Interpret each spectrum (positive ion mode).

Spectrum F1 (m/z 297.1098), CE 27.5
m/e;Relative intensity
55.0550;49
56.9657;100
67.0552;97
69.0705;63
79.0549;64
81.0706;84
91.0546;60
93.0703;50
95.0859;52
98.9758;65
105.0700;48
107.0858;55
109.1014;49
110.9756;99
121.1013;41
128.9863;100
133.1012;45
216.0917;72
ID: Small ions: 133.1012 C10H13+, 121.1013 C9H13+, 109.1014 C8H13+, 107.0858 C8H11+, 105.0700 C8H9+, 95.0859 C7H11+, 93.0703 C7H9+, 91.0546 C7H7+, 81.0706 C6H9+, 79.0549 C6H7+, 69.0705 C5H9+. Possible markers: 91.0546 (benzyl or tropylium). No formula scored well. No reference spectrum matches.

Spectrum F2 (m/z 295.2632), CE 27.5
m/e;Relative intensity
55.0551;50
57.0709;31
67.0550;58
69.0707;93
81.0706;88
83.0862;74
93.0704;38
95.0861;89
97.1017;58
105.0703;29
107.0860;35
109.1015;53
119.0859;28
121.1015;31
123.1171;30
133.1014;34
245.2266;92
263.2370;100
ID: A weak lead: FA 18:1;O methyl ester, C19H36O3, [M+H-H2O]+.
Peak formulas, by exact mass: 55.0551 = C4H7+; 57.0709 = C4H9+; 67.0550 = C5H7+; 69.0707 = C5H9+; 81.0706 = C6H9+; 83.0862 = C6H11+; 93.0704 = C7H9+; 95.0861 = C7H11+; 97.1017 = C7H13+; 105.0703 = C8H9+; 107.0860 = C8H11+; 109.1015 = C8H13+; 119.0859 = C9H11+; 121.1015 = C9H13+; 123.1171 = C9H15+; 133.1014 = C10H13+; 245.2266 = C18H29+; 263.2370 = C18H31O+

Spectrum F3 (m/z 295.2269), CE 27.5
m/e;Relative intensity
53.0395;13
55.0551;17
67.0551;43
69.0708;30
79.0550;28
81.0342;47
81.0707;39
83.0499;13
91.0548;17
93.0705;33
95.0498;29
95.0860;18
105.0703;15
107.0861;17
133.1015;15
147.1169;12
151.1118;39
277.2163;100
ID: A weak lead: FA 18:3;O, C18H30O3, [M+H]+.
Peak formulas, by exact mass: 53.0395 = C4H5+; 55.0551 = C4H7+; 67.0551 = C5H7+; 69.0708 = C5H9+; 79.0550 = C6H7+; 81.0342 = C5H5O+; 81.0707 = C6H9+; 83.0499 = C5H7O+; 91.0548 = C7H7+; 93.0705 = C7H9+; 95.0498 = C6H7O+; 95.0860 = C7H11+; 105.0703 = C8H9+; 107.0861 = C8H11+; 133.1015 = C10H13+; 147.1169 = C11H15+; 151.1118 = C10H15O+; 277.2163 = C18H29O2+

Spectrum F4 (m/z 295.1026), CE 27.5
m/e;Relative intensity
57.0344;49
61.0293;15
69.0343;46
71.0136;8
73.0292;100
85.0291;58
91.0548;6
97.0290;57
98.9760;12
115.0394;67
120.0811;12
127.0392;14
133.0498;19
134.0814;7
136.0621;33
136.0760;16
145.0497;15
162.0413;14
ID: Precursor loses C6H10O5 to 133.0498, C6H12O6 to 115.0394. Small ions: 162.0413 C6H4N5O+, 136.0760 C8H10NO+, 136.0621 C5H6N5+, 134.0814 C5H12NO3+, 133.0498 C5H9O4+, 127.0392 C6H7O3+, 115.0394 C5H7O3+, 97.0290 C5H5O2+, 91.0548 C7H7+, 85.0291 C4H5O2+. Possible markers: 136.0760 (tyrosine immonium), 136.0621 (protonated adenine). No formula scored well. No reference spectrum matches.

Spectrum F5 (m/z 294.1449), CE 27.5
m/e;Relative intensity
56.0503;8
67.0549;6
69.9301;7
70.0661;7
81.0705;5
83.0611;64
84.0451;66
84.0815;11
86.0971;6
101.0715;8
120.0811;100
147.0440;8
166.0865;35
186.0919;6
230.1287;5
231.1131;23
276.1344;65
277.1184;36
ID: Tentatively Gln-Phe, NC(=O)CCC(N)C(=O)NC(Cc1ccccc1)C(=O)O or a related isomer (C14H19N3O4, [M+H]+). Class: Carboxylic acids and derivatives.
Peak formulas, by exact mass: 56.0503 = C3H6N+; 67.0549 = C5H7+; 70.0661 = C4H8N+; 81.0705 = C6H9+; 83.0611 = C4H7N2+; 84.0451 = C4H6NO+; 84.0815 = C5H10N+; 86.0971 = C5H12N+; 101.0715 = C4H9N2O+; 120.0811 = C8H10N+; 147.0440 = C9H7O2+; 166.0865 = C9H12NO2+; 186.0919 = C12H12NO+; 230.1287 = C13H16N3O+; 231.1131 = C13H15N2O2+; 276.1344 = C14H18N3O3+; 277.1184 = C14H17N2O4+
Ranked candidates for C14H19N3O4 [M+H]+: Gln-Phe, NC(=O)CCC(N)C(=O)NC(Cc1ccccc1)C(=O)O (0.69); not listed (0.31)

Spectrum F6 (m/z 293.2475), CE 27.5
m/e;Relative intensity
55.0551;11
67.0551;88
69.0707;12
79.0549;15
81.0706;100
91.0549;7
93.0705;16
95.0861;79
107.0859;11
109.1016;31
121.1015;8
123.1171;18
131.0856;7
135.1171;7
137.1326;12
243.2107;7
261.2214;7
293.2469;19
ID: A weak lead: FA 18:3 methyl ester, C19H32O2, [M+H]+.
Peak formulas, by exact mass: 55.0551 = C4H7+; 67.0551 = C5H7+; 69.0707 = C5H9+; 79.0549 = C6H7+; 81.0706 = C6H9+; 91.0549 = C7H7+; 93.0705 = C7H9+; 95.0861 = C7H11+; 107.0859 = C8H11+; 109.1016 = C8H13+; 121.1015 = C9H13+; 123.1171 = C9H15+; 131.0856 = C10H11+; 135.1171 = C10H15+; 137.1326 = C10H17+; 243.2107 = C18H27+; 261.2214 = C18H29O+; 293.2469 = C19H33O2+ precursor

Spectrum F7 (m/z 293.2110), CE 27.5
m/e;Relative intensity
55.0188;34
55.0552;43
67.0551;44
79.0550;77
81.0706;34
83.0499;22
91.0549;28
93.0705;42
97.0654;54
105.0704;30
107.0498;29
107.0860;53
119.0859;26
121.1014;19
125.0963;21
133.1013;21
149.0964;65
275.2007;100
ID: A weak lead: FA 18:4;O, C18H28O3, [M+H]+.
Peak formulas, by exact mass: 55.0188 = C3H3O+; 55.0552 = C4H7+; 67.0551 = C5H7+; 79.0550 = C6H7+; 81.0706 = C6H9+; 83.0499 = C5H7O+; 91.0549 = C7H7+; 93.0705 = C7H9+; 97.0654 = C6H9O+; 105.0704 = C8H9+; 107.0498 = C7H7O+; 107.0860 = C8H11+; 119.0859 = C9H11+; 121.1014 = C9H13+; 125.0963 = C8H13O+; 133.1013 = C10H13+; 149.0964 = C10H13O+; 275.2007 = C18H27O2+

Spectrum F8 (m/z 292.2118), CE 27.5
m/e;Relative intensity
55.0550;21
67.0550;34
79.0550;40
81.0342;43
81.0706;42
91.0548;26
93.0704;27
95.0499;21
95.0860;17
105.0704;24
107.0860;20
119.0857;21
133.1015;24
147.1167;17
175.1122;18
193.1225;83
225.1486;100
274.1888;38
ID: Ranked ion formulas (unconfirmed): C14H30NO5+ (score 0.77, explains 81%). Top candidate: [M+NH4]+ of C14H26O5. Under C14H30NO5+: fragments: 225.1486 C13H21O3+, 193.1225 C12H17O2+, 175.1122 C12H15O+, 147.1167 C11H15+, 133.1015 C10H13+, 119.0857 C9H11+, 107.0860 C8H11+, 105.0704 C8H9+, 95.0860 C7H11+, 95.0499 C6H7O+, 93.0704 C7H9+, 91.0548 C7H7+, 81.0706 C6H9+, 81.0342 C5H5O+, 79.0550 C6H7+, 67.0550 C5H7+, 55.0550 C4H7+. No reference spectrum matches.

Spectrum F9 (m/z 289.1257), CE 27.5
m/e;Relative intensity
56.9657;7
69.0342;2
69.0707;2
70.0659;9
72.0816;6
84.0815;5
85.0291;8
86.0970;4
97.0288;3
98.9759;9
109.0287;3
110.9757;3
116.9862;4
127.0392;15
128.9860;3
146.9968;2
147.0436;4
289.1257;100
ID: Small ions: 109.0287 C6H5O2+, 97.0288 C5H5O2+, 86.0970 C5H12N+, 85.0291 C4H5O2+, 84.0815 C5H10N+, 69.0342 C4H5O+. Possible markers: 86.0970 (leucine or isoleucine immonium), 84.0815 (lysine or pipecolate immonium). No formula scored well. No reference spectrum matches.

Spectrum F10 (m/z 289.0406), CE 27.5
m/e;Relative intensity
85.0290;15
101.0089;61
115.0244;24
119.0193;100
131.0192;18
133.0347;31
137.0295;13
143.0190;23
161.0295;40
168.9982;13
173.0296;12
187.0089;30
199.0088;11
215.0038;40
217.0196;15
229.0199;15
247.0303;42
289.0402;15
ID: Precursor loses C2H2O to 247.0303, C2H4O2 to 229.0199. Small ions: 85.0290 C4H5O2+. No formula scored well. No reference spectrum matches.

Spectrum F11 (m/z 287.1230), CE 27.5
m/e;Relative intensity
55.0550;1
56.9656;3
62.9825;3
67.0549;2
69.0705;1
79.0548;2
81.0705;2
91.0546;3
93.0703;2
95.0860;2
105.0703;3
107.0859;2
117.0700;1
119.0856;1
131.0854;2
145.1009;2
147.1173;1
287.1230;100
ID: Small ions: 147.1173 C11H15+, 131.0854 C10H11+, 119.0856 C9H11+, 117.0700 C9H9+, 107.0859 C8H11+, 105.0703 C8H9+, 95.0860 C7H11+, 93.0703 C7H9+, 91.0546 C7H7+, 81.0705 C6H9+, 79.0548 C6H7+, 69.0705 C5H9+, 67.0549 C5H7+. Possible markers: 91.0546 (benzyl or tropylium). No formula scored well. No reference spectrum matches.

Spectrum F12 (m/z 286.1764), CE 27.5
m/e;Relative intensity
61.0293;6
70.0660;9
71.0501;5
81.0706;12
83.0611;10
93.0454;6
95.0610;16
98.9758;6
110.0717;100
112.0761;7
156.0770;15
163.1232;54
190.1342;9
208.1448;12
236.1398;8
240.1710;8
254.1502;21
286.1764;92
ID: C13H24N3O4+; most likely C13H23N3O4 as [M+H]+. No structure assigned. Class: Carboxylic acids and derivatives.
Peak formulas, by exact mass: 61.0293 = C2H5O2+; 70.0660 = C4H8N+; 71.0501 = C4H7O+; 81.0706 = C6H9+; 83.0611 = C4H7N2+; 93.0454 = C5H5N2+; 95.0610 = C5H7N2+; 110.0717 = C5H8N3+; 156.0770 = C6H10N3O2+; 163.1232 = C10H15N2+; 190.1342 = C11H16N3+; 208.1448 = C11H18N3O+; 236.1398 = C12H18N3O2+; 240.1710 = C12H22N3O2+; 254.1502 = C12H20N3O3+; 286.1764 = C13H24N3O4+ precursor

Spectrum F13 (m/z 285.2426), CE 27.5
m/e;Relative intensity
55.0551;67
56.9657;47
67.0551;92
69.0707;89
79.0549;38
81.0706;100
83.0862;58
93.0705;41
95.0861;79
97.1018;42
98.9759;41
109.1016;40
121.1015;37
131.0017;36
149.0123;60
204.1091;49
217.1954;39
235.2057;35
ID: Ion formula C17H33O3+; adduct and structure open. Class: Fatty Acyls.
Peak formulas, by exact mass: 55.0551 = C4H7+; 67.0551 = C5H7+; 69.0707 = C5H9+; 79.0549 = C6H7+; 81.0706 = C6H9+; 83.0862 = C6H11+; 93.0705 = C7H9+; 95.0861 = C7H11+; 97.1018 = C7H13+; 109.1016 = C8H13+; 121.1015 = C9H13+; 217.1954 = C16H25+; 235.2057 = C16H27O+

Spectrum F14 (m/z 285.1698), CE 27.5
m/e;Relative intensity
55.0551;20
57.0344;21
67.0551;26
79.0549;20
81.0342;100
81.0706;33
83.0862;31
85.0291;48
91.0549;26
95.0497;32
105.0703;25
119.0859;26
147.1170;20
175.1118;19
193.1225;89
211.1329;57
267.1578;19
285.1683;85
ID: Small ions: 147.1170 C11H15+, 119.0859 C9H11+, 105.0703 C8H9+, 95.0497 C6H7O+, 91.0549 C7H7+, 85.0291 C4H5O2+, 83.0862 C6H11+, 81.0706 C6H9+, 81.0342 C5H5O+, 79.0549 C6H7+. Possible markers: 91.0549 (benzyl or tropylium). No formula scored well. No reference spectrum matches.

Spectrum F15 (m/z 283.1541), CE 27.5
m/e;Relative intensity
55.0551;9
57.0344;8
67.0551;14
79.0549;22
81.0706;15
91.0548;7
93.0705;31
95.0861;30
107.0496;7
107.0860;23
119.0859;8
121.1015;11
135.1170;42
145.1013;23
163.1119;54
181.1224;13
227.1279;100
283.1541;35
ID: C15H23O5+; most likely C15H22O5 as [M+H]+. No structure assigned.
Peak formulas, by exact mass: 55.0551 = C4H7+; 57.0344 = C3H5O+; 67.0551 = C5H7+; 79.0549 = C6H7+; 81.0706 = C6H9+; 91.0548 = C7H7+; 93.0705 = C7H9+; 95.0861 = C7H11+; 107.0496 = C7H7O+; 107.0860 = C8H11+; 119.0859 = C9H11+; 121.1015 = C9H13+; 135.1170 = C10H15+; 145.1013 = C11H13+; 163.1119 = C11H15O+; 181.1224 = C11H17O2+; 227.1279 = C12H19O4+; 283.1541 = C15H23O5+ precursor

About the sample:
Organism listed for the study: Broussonetia papyrifera
Mass spectrometer: Q Exactive
Study: Reference metabolome of Broussonetia papyrifera, several tissues, redundant spectra removed
